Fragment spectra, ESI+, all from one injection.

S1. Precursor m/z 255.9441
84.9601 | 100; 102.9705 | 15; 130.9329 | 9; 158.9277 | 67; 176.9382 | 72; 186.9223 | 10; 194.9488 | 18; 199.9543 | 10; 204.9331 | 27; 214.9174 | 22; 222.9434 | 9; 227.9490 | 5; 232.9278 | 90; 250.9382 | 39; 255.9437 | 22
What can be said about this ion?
Likely inorganic or metal-containing ion. It comes off at 5.0 min.

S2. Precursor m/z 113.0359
68.0503 | 2; 69.0341 | 28; 70.0293 | 40 C3H4NO+ (loss of HNCO); 86.0604 | 4; 95.0242 | 4 C4H3N2O+ (loss of H2O); 96.0084 | 27 C4H2NO2+ (loss of NH3); 113.0347 | 100 C4H5N2O2+ (precursor)
Which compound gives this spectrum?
Tentatively Uracil, O=c1cc[nH]c(=O)[nH]1 (C4H4N2O2, [M+H]+). It comes off at 5.1 min.
Structure candidates for C4H4N2O2 [M+H]+, most likely first: Uracil, O=c1cc[nH]c(=O)[nH]1 0.52; other 0.48

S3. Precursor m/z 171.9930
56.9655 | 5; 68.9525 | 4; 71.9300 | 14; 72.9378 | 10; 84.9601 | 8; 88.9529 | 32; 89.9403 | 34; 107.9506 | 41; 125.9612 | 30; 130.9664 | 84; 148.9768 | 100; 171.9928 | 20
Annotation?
Likely inorganic or metal-containing ion. It comes off at 5.0 min.

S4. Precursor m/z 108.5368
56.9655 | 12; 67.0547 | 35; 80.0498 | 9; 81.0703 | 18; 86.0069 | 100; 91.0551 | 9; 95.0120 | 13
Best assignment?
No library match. No formula scored well. It comes off at 5.0 min.

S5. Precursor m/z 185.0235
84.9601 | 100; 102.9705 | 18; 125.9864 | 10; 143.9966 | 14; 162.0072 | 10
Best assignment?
Reads as calcium adduct ion (CaC5H9N2O3+). It comes off at 5.0 min.

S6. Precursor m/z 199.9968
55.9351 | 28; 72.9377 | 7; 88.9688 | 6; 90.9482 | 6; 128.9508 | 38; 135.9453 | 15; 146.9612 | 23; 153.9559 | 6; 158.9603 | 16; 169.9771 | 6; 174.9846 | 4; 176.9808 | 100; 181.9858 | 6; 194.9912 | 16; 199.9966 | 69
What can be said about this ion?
Likely inorganic or metal-containing ion. It comes off at 5.1 min.

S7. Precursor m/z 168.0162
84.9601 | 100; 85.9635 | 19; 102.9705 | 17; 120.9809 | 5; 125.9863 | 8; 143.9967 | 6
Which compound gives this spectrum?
Likely inorganic or metal-containing ion. It comes off at 5.0 min.

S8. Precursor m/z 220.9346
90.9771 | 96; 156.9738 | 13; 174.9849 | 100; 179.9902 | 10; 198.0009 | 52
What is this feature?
Likely inorganic or metal-containing ion. It comes off at 5.0 min.

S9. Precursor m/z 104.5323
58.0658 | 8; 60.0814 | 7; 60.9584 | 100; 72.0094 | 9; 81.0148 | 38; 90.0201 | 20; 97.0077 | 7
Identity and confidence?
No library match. No formula scored well. It comes off at 4.9 min.

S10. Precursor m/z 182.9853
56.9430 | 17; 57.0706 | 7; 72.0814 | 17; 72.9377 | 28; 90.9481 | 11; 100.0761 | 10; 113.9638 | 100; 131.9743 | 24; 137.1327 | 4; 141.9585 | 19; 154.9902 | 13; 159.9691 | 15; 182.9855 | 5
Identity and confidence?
Likely inorganic or metal-containing ion. It comes off at 5.0 min.

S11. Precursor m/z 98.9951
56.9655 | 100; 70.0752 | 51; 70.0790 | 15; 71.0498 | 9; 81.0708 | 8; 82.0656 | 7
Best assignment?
Likely inorganic or metal-containing ion. This scan alone may not settle the call. It comes off at 5.1 min.

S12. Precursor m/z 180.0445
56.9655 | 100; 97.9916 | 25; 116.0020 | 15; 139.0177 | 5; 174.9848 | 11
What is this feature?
Reads as calcium adduct ion (CaC6H10N3O+). It comes off at 5.0 min.

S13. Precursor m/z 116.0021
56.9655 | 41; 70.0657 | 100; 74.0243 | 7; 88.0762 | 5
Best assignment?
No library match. No formula scored well. It comes off at 5.1 min.

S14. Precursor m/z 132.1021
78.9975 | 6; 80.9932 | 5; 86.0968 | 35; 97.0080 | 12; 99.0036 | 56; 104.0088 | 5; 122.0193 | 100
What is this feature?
The ion is C6H14NO2+. Some main peaks are unassigned, so the spectrum may be mixed. It comes off at 5.0 min.

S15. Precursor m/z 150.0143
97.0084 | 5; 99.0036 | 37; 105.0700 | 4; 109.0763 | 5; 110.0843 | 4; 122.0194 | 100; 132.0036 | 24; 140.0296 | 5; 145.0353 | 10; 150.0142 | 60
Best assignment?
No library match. No formula scored well. Losses from the precursor: H2O to 132.0036, CO to 122.0194. It comes off at 5.0 min.

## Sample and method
Acquired on: Q Exactive Plus
State: MO
Material: backyard soil
Setting: city: Blue Springs
Method: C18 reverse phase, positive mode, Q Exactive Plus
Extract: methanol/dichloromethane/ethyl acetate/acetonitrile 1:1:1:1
Project: Universtiy of Oklahoma USA soils 2019
